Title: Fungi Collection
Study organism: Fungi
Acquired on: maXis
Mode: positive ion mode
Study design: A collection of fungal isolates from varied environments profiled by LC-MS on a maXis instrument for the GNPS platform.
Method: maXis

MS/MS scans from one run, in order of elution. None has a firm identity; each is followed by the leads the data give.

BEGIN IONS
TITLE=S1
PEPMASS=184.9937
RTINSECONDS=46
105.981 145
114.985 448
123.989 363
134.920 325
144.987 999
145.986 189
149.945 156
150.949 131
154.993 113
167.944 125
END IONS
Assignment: Reads as inorganic or metal-containing ion.

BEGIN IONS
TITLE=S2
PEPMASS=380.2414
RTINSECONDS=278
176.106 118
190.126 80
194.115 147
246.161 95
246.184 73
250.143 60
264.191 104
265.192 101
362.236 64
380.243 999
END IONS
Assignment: Best ion formula, uncertain: C21H34NO5+.
Annotated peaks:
- 176.106: C11H14NO+
- 246.184: C16H24NO+
- 250.143: C14H20NO3+
- 265.192: C20H25+
- 362.236: C21H32NO4+
- 380.243: C21H34NO5+ (precursor)

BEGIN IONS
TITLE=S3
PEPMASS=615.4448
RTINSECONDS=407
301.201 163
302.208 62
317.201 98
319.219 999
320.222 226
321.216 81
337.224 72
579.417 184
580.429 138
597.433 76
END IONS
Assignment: Tentative formulas, best first: C35H59N4O5+ (93% of fragment height).
